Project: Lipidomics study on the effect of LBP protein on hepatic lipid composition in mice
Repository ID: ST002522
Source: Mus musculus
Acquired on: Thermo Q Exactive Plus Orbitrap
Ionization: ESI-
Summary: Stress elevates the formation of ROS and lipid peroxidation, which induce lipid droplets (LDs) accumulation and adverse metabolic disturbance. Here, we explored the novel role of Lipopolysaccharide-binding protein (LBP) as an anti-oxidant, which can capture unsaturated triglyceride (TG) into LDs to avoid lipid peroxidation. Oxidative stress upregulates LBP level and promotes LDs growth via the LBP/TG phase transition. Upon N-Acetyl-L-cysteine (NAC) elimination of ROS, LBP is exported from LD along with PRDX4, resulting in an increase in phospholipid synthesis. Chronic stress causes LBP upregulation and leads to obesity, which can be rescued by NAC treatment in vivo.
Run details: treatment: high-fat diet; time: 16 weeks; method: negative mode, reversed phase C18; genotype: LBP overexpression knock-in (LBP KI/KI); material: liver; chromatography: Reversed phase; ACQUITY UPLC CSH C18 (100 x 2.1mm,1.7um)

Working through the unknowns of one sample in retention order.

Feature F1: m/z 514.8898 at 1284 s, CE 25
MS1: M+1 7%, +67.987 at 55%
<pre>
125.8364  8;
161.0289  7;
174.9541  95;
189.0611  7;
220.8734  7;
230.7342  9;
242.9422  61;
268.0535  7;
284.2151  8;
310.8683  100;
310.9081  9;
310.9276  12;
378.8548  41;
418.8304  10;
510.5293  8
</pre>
Likely inorganic or metal-containing ion.

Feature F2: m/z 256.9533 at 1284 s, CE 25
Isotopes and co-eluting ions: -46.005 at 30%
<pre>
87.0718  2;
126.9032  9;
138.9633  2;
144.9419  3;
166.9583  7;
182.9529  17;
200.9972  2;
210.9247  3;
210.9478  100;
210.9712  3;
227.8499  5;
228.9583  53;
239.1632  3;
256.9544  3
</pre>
Likely inorganic or metal-containing ion.

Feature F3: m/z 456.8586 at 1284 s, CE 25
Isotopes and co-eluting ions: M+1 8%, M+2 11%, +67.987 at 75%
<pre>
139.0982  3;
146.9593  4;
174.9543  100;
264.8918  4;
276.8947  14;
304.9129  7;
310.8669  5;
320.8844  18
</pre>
Likely inorganic or metal-containing ion.

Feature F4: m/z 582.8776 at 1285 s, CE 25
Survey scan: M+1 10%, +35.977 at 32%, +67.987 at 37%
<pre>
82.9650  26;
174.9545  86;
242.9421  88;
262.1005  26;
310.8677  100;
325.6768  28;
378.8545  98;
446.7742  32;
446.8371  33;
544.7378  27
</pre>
Likely inorganic or metal-containing ion.

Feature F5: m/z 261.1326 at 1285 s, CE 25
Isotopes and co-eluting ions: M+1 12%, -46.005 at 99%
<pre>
90.9313  9;
125.0953  46 = C8H13O-;
126.9032  38;
146.9214  7;
187.0957  100 = C9H15O4- (loss of C3H6O2);
214.9241  10;
261.1328  54 = precursor
</pre>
Best ion formula, uncertain: C12H21O6-. A better scan would help confirm this.

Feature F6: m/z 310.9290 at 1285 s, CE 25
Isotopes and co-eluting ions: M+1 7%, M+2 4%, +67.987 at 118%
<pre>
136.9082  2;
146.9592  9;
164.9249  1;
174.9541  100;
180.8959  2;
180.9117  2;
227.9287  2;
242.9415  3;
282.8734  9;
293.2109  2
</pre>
Likely inorganic or metal-containing ion.

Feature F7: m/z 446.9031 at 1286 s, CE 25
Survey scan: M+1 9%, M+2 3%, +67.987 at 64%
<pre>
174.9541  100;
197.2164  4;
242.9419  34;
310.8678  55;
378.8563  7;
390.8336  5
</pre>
Likely inorganic or metal-containing ion.

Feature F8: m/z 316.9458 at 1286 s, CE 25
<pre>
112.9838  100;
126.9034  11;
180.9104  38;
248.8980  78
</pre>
Likely inorganic or metal-containing ion. The spectrum may be mixed.

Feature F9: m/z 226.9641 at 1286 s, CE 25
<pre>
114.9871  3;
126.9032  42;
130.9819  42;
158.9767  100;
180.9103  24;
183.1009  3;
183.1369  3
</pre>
Likely inorganic or metal-containing ion. The spectrum may be mixed.

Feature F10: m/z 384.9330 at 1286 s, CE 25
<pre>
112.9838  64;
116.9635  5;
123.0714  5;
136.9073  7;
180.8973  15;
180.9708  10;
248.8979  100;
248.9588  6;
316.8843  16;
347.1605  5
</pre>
Likely inorganic or metal-containing ion. The spectrum may be mixed.

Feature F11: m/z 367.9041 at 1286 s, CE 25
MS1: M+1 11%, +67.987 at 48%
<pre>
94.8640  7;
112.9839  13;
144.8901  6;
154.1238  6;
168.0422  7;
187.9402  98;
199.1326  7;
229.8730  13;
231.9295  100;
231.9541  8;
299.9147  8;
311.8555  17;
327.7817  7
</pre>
Likely inorganic or metal-containing ion.

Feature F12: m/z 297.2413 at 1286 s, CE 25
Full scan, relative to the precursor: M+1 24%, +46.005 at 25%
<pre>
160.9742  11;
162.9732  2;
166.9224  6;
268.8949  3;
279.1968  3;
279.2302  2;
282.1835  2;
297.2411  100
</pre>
Best ion formula, uncertain: C18H33O3-. A better scan would help confirm this.

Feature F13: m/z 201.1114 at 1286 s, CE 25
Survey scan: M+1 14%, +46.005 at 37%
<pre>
97.0275  4;
111.0796  3;
112.9383  8;
132.9776  2;
139.0751  5 = C8H11O2- (loss of C2H6O2);
139.1111  34 = C9H15O- (loss of CH2O3);
157.0854  10 = C8H13O3- (loss of C2H4O);
183.0633  4;
183.1006  17 = C10H15O3- (loss of H2O);
201.1114  100 = precursor
</pre>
Best ion formula, uncertain: C10H17O4-.

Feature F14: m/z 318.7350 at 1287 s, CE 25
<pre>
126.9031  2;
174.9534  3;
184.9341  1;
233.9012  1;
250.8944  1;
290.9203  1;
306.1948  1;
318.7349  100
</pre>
Likely inorganic or metal-containing ion.

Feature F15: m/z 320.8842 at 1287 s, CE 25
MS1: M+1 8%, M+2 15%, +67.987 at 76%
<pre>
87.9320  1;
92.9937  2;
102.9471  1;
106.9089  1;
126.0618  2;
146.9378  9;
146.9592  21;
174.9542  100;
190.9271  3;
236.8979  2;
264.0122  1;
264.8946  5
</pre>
Likely inorganic or metal-containing ion.

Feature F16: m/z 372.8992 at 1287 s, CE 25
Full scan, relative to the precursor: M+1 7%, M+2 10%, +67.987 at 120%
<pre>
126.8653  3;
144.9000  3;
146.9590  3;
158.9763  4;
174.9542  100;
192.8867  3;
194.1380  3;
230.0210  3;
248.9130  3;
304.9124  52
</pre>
Likely inorganic or metal-containing ion.

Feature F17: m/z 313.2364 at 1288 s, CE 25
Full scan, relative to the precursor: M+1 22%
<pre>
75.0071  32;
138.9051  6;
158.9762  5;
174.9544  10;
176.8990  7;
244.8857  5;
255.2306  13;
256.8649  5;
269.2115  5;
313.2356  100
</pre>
Best ion formula, uncertain: C18H33O4-.

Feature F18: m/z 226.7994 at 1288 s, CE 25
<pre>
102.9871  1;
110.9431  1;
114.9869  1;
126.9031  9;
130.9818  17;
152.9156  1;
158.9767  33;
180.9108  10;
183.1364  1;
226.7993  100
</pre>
Likely inorganic or metal-containing ion.

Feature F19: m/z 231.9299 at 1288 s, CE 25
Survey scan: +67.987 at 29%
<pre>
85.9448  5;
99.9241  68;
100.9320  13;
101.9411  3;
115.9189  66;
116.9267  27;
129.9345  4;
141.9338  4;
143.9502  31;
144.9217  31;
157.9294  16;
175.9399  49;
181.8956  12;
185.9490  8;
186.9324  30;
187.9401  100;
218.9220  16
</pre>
Likely inorganic or metal-containing ion.
